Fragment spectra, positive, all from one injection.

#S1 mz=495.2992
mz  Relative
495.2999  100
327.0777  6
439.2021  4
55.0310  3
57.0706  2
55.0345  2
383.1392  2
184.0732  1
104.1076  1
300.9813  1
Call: The ion is C29H45NaO3P+. Another ion of the same compound would help confirm this. RT = 10.8 min Energy setting: 40.

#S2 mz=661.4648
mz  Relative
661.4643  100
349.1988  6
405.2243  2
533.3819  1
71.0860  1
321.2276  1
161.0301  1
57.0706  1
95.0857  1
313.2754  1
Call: Ion C37H66NaO8+, likely [M+Na]+ of C37H66O8; structure open. Class: Fatty Acyls. RT = 10.8 min Energy setting: 40.
Structure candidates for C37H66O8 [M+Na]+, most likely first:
- CCCCCCCCCCCCCCCC(=O)OCC(O)COC(=O)CC=CCC1C(O)CC(O)C1C=CC(O)CCCCC, p=0.07
- CCCCCC(O)C=CC1C(O)CC(O)C1CC=CCC(=O)OCC(O)COC(=O)CCCCCCCCCCCCC(C)C, p=0.06
- none of these, p=0.87
Peak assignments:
- 57.0706 C4H9+
- 71.0860 C5H11+
- 95.0857 C7H11+
- 313.2754 C19H37O3+
- 321.2276 C16H33O6+
- 349.1988 C18H30NaO5+
- 405.2243 C21H34NaO6+
- 533.3819 C30H54NaO6+
- 661.4643 precursor

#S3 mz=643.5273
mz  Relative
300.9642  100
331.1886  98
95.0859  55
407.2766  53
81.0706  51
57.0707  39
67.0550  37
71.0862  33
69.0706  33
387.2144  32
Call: The ion is C39H72NaO5+. Class: Glycerolipids. This scan alone may not settle the call. RT = 10.8 min Energy setting: 40.
Peak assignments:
- 57.0707 C4H9+
- 67.0550 C5H7+
- 69.0706 C5H9+
- 71.0862 C5H11+
- 81.0706 C6H9+
- 95.0859 C7H11+
- 331.1886 C18H28NaO4+
- 407.2766 C22H40NaO5+

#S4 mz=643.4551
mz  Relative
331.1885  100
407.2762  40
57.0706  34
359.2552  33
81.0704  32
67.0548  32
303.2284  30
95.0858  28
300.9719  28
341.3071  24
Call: Ion formula probably C37H64NaO7+. The spectrum may be mixed. RT = 10.8 min Energy setting: 40.
Peak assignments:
- 57.0706 C4H9+
- 67.0548 C5H7+
- 81.0704 C6H9+
- 95.0858 C7H11+
- 331.1885 C18H28NaO4+
- 341.3071 C21H41O3+
- 359.2552 C21H36NaO3+
- 407.2762 C22H40NaO5+

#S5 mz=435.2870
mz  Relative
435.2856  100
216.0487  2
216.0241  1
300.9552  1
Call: The ion is C27H40NaO3+. Another ion of the same compound would help confirm this. RT = 10.8 min Energy setting: 40.

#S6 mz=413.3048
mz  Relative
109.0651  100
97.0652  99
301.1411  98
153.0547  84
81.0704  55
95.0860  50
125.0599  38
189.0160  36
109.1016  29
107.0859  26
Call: Ion C27H41O3+, likely [M+H]+ of C27H40O3; structure open. The spectrum may be mixed. RT = 10.8 min Energy setting: 40.
Structure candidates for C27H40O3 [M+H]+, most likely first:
- Testosterone cypionate, CC12CCC(=O)C=C1CCC1C2CCC2(C)C(OC(=O)CCC3CCCC3)CCC12, p=0.08
- CC(=CCCC(C)C1CCC2C3CCC4=CC(=O)CCC4(C)C3CCC12C)C(=O)O, p=0.04
- none of these, p=0.88
Peak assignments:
- 81.0704 C6H9+
- 95.0860 C7H11+
- 97.0652 C6H9O+
- 107.0859 C8H11+
- 109.0651 C7H9O+
- 109.1016 C8H13+
- 125.0599 C7H9O2+
- 153.0547 C8H9O3+

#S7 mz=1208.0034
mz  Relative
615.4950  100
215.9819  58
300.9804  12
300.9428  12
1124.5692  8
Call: Ion formula probably C74H136NaO10+. Another ion of the same compound would help confirm this. Some main peaks are unassigned, so the spectrum may be mixed. RT = 10.8 min Energy setting: 40.

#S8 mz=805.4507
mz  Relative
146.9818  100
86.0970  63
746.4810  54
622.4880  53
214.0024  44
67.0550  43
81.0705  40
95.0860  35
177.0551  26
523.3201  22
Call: Low-mass fragments fit 95.0860 C7H11+, 86.0970 C5H12N+, 81.0705 C6H9+, 67.0550 C5H7+. The spectrum may be mixed. RT = 10.8 min Energy setting: 40.

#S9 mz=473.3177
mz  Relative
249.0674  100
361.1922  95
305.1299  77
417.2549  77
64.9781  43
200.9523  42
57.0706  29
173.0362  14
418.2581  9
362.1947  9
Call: Ion C29H46O3P+, likely [M+H]+ of C29H45O3P; structure open. RT = 10.8 min Energy setting: 40.
Structure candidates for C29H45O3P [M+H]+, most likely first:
- CC(C)(C)c1ccc(OP(C)(=O)Oc2ccc(C(C)(C)C)cc2C(C)(C)C)c(C(C)(C)C)c1, p=0.25
- bis(2,4-ditert-butylphenyl) methyl phosphite, COP(Oc1ccc(C(C)(C)C)cc1C(C)(C)C)Oc1ccc(C(C)(C)C)cc1C(C)(C)C, p=0.14
- Cc1cc(C(C)(C)C)c(OP(O)Oc2ccc(C(C)(C)C)cc2C(C)(C)C)c(C(C)(C)C)c1, p=0.11
- none of these, p=0.50
Peak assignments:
- 57.0706 C4H9+
- 173.0362 C7H10O3P+
- 249.0674 C13H14O3P+
- 305.1299 C17H22O3P+
- 361.1922 C21H30O3P+
- 417.2549 C25H38O3P+ (C4H8 lost)

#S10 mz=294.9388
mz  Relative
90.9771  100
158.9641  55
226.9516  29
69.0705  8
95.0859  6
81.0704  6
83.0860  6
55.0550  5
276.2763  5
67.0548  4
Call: Reads as salt cluster ion (C4O4F6Na3+). RT = 10.9 min Energy setting: 40.

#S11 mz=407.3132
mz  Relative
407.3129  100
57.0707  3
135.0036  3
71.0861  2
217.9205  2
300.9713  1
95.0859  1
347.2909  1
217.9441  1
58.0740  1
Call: Low-mass fragments fit 95.0859 C7H11+, 71.0861 C5H11+, 57.0707 C4H9+. RT = 10.9 min Energy setting: 40.

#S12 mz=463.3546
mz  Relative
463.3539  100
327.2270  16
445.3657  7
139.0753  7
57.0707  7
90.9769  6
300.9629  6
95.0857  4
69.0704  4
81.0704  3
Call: The ion is C30H48NaO2+. Class: Prenol lipids. Another ion of the same compound would help confirm this. The spectrum may be mixed. RT = 10.9 min Energy setting: 40.
Peak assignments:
- 57.0707 C4H9+
- 69.0704 C5H9+
- 81.0704 C6H9+
- 95.0857 C7H11+
- 139.0753 C8H11O2+
- 463.3539 precursor

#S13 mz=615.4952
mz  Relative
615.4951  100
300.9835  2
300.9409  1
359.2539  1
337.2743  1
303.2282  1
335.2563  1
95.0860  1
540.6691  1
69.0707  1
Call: The ion is C37H68NaO5+. This scan alone may not settle the call. RT = 10.9 min Energy setting: 40.

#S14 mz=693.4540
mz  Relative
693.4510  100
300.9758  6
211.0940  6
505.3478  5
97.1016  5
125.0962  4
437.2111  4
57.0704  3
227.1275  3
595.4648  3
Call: Low-mass fragments fit 97.1016 C7H13+, 57.0704 C4H9+. RT = 10.9 min Energy setting: 40.

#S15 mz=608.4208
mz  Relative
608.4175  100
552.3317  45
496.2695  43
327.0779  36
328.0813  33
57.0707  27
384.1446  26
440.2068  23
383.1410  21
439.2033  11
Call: Low-mass fragments fit 57.0707 C4H9+. The spectrum may be mixed. RT = 10.9 min Energy setting: 40.

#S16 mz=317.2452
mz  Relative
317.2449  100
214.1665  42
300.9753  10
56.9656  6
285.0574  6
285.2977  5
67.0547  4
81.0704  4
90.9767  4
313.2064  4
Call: Low-mass fragments fit 81.0704 C6H9+, 67.0547 C5H7+. RT = 10.9 min Energy setting: 40.

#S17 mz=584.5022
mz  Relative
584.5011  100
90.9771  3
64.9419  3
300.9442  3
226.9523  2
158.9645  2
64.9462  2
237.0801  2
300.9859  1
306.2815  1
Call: Reads as inorganic or metal-containing ion. RT = 10.9 min Energy setting: 40.

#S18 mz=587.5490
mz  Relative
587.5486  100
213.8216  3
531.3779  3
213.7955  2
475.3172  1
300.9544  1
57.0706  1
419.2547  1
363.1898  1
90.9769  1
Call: Low-mass fragments fit 57.0706 C4H9+. RT = 10.9 min Energy setting: 40.

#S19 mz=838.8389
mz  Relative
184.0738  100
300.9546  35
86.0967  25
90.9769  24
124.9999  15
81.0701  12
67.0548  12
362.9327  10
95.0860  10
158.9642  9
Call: Low-mass fragments fit 95.0860 C7H11+, 86.0967 C5H12N+, 81.0701 C6H9+, 67.0548 C5H7+. RT = 10.9 min Energy setting: 40.

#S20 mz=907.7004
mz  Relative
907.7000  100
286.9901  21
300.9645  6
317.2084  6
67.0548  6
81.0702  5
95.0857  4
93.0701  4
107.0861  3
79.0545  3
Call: Low-mass fragments fit 107.0861 C8H11+, 95.0857 C7H11+, 93.0701 C7H9+, 81.0702 C6H9+, 79.0545 C6H7+, 67.0548 C5H7+. RT = 10.9 min Energy setting: 40.

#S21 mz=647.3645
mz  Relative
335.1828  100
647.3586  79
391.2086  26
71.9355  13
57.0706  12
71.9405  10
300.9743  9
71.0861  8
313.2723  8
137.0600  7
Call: Low-mass fragments fit 71.0861 C5H11+, 57.0706 C4H9+. The spectrum may be mixed. RT = 10.9 min Energy setting: 40.

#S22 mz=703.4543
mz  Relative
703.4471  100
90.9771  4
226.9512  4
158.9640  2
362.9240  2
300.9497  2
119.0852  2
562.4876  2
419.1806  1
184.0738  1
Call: Low-mass fragments fit 119.0852 C9H11+. The spectrum may be mixed. RT = 10.9 min Energy setting: 40.

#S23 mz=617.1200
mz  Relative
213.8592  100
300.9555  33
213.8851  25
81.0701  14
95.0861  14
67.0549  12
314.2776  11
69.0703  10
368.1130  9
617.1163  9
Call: Low-mass fragments fit 95.0861 C7H11+, 81.0701 C6H9+, 69.0703 C5H9+, 67.0549 C5H7+. The spectrum may be mixed. RT = 10.9 min Energy setting: 40.

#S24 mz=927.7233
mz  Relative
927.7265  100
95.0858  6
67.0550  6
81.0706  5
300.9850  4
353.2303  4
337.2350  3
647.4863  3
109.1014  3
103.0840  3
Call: Ion C55H100NaO9+, likely [M+Na]+ of C55H100O9; structure open. RT = 10.9 min Energy setting: 40.
Peak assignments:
- 67.0550 C5H7+
- 81.0706 C6H9+
- 95.0858 C7H11+
- 109.1014 C8H13+
- 337.2350 C18H34NaO4+
- 353.2303 C18H34NaO5+
- 647.4863 C37H68NaO7+
- 927.7265 precursor

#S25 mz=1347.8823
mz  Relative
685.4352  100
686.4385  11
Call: The ion is C84H126NaO8P2+. Another ion of the same compound would help confirm this. Some main peaks are unassigned, so the spectrum may be mixed. RT = 10.9 min Energy setting: 40.

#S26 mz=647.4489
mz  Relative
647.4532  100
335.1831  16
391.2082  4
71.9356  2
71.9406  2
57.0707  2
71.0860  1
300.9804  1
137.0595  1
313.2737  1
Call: Ion C36H64NaO8+, likely [M+Na]+ of C36H64O8; structure open. RT = 10.9 min Energy setting: 40.
Peak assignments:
- 57.0707 C4H9+
- 71.0860 C5H11+
- 137.0595 C8H9O2+
- 313.2737 C19H37O3+
- 335.1831 C17H28NaO5+
- 647.4532 precursor

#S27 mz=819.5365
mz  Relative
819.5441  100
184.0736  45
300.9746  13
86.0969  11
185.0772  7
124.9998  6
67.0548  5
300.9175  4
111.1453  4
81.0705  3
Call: Low-mass fragments fit 86.0969 C5H12N+, 81.0705 C6H9+, 67.0548 C5H7+. RT = 10.9 min Energy setting: 40.

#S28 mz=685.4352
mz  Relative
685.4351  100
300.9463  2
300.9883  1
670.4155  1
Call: The ion is C42H63NaO4P+. Another ion of the same compound would help confirm this. RT = 10.9 min Energy setting: 40.

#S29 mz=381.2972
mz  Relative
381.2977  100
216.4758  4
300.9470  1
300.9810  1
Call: The ion is C21H42NaO4+. Another ion of the same compound would help confirm this. RT = 10.9 min Energy setting: 40.

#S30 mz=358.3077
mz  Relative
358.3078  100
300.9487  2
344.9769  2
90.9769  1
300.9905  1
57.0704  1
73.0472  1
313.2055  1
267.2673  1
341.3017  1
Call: The ion is C22H41NNaO+. Another ion of the same compound would help confirm this. RT = 10.9 min Energy setting: 40.

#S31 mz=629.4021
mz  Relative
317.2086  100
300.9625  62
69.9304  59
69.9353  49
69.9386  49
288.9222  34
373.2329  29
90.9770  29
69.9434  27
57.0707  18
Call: Ion formula probably C35H58NaO8+. RT = 10.9 min Energy setting: 40.

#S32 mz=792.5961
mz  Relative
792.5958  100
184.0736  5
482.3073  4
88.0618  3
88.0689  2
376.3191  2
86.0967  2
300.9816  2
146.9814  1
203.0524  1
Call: Low-mass fragments fit 86.0967 C5H12N+. RT = 10.9 min Energy setting: 40.

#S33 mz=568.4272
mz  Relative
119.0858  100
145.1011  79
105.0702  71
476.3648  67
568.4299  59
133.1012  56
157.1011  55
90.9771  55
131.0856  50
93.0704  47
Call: Low-mass fragments fit 157.1011 C12H13+, 145.1011 C11H13+, 133.1012 C10H13+, 131.0856 C10H11+, 119.0858 C9H11+, 105.0702 C8H9+, 93.0704 C7H9+. Tentative formulas, best first: C36H59NO2P+, score 0.13. RT = 10.9 min Energy setting: 40.

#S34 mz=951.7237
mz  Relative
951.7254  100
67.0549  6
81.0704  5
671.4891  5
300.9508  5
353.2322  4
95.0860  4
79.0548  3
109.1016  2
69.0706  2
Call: Ion formula probably C57H100NaO9+. RT = 10.9 min Energy setting: 40.
Peak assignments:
- 67.0549 C5H7+
- 69.0706 C5H9+
- 79.0548 C6H7+
- 81.0704 C6H9+
- 95.0860 C7H11+
- 109.1016 C8H13+
- 951.7254 precursor

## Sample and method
Sample origin: Triticum aestivum
Mass spectrometer: Thermo Q Exactive HF-X Orbitrap
Sample metadata: strain: Zhengmai 7698; extract: 80% methanol; material: grain; method: positive polarity, C18; sample source: wheat grains; chromatography: Reversed phase; Thermo Hypersil GOLD C18 (100 x 2.1mm, 1.9um)
Data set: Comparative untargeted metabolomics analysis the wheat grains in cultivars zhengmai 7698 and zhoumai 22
